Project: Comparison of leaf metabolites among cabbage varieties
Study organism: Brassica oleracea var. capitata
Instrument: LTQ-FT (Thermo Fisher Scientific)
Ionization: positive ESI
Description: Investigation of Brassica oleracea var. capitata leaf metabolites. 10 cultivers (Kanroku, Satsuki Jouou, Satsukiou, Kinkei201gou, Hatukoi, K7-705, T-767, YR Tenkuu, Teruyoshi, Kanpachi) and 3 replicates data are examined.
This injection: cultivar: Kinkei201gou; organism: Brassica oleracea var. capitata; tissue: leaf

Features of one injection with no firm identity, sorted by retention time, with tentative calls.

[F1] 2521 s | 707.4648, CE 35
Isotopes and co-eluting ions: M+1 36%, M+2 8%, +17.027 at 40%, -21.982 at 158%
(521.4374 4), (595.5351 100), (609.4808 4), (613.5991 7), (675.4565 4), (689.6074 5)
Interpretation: Tentative composition C38H69NaO8P+. Another ion of the same compound would help confirm this. Much of the strong signal is not assigned to this ion.

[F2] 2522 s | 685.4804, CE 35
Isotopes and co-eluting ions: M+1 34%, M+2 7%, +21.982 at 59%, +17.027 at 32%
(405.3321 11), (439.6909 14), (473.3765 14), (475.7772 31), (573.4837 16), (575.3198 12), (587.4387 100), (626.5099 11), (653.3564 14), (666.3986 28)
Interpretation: Tentative composition C38H70O8P+. This scan alone may not settle the call.
Annotated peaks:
  473.3765 C27H54O4P+
  587.4387 C33H64O6P+ loss of C5H6O2

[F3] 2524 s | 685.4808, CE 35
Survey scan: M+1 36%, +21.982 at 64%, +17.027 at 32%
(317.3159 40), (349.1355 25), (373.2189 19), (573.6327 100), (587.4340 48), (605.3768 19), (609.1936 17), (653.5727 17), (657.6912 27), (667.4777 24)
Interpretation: Tentative composition C38H70O8P+. This scan alone may not settle the call. Much of the strong signal is not assigned to this ion.

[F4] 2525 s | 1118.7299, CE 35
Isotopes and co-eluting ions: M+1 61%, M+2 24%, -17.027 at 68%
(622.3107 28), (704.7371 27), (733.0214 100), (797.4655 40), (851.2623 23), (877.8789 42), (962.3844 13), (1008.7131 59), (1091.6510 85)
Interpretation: Tentative composition C60H96N9O11+. Another ion of the same compound would help confirm this. Much of the strong signal is not assigned to this ion.

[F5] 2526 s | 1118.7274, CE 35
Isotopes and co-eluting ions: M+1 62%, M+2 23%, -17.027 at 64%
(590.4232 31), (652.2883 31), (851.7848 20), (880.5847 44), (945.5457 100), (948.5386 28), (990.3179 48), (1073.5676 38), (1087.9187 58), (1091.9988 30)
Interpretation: Tentative composition C60H96N9O11+. Another ion of the same compound would help confirm this. Much of the strong signal is not assigned to this ion.

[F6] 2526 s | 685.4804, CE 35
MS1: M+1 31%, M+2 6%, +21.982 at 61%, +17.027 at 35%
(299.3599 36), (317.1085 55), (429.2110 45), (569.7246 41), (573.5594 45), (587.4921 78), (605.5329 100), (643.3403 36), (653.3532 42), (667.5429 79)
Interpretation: Tentative composition C38H70O8P+. This scan alone may not settle the call. Much of the strong signal is not assigned to this ion.

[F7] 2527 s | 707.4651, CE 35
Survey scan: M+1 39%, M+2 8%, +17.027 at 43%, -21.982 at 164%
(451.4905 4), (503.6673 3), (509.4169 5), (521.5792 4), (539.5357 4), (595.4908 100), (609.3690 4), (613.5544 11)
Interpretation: Tentative composition C38H69NaO8P+. Another ion of the same compound would help confirm this.

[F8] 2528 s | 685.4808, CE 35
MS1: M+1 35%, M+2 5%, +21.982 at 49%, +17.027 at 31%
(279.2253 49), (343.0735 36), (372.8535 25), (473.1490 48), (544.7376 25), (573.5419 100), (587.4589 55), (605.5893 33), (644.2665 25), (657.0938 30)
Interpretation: Tentative composition C38H70O8P+. This scan alone may not settle the call. Much of the strong signal is not assigned to this ion.

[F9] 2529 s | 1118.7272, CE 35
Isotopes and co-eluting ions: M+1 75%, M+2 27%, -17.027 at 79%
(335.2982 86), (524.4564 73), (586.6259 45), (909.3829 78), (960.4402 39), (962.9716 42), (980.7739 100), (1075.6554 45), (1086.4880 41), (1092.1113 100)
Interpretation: Tentative composition C60H96N9O11+. Another ion of the same compound would help confirm this. Much of the strong signal is not assigned to this ion.

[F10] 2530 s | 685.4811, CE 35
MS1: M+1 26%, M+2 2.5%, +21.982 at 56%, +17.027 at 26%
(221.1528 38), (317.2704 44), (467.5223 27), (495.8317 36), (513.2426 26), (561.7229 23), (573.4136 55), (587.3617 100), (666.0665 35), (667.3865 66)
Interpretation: Tentative composition C38H70O8P+. This scan alone may not settle the call. Much of the strong signal is not assigned to this ion.

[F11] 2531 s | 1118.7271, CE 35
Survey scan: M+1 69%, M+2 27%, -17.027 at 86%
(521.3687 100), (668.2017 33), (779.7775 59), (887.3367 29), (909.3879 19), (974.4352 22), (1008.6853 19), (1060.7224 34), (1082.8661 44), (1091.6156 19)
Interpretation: Tentative composition C60H96N9O11+. Another ion of the same compound would help confirm this. Much of the strong signal is not assigned to this ion.

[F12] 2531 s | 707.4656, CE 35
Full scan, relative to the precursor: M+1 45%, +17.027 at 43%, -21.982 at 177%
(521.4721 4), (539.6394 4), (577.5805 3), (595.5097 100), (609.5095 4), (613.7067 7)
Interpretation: Tentative composition C38H69NaO8P+. Another ion of the same compound would help confirm this. Much of the strong signal is not assigned to this ion.

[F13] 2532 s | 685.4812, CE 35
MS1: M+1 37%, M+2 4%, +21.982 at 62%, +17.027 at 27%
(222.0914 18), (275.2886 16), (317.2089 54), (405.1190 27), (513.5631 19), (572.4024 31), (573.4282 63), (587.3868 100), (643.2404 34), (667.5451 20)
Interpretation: Tentative composition C38H70O8P+. This scan alone may not settle the call.
Annotated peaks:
  317.2089 C20H29O3+
  573.4282 C32H62O6P+
  587.3868 C35H56O5P+ loss of C3H14O3

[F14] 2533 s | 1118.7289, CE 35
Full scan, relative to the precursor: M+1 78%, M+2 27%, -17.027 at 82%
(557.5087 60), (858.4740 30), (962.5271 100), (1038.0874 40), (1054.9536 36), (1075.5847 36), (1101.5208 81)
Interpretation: Tentative composition C60H96N9O11+. Another ion of the same compound would help confirm this. Much of the strong signal is not assigned to this ion.

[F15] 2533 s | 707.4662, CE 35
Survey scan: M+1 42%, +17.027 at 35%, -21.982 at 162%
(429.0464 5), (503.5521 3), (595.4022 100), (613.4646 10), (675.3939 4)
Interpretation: Tentative composition C38H69NaO8P+. Another ion of the same compound would help confirm this.
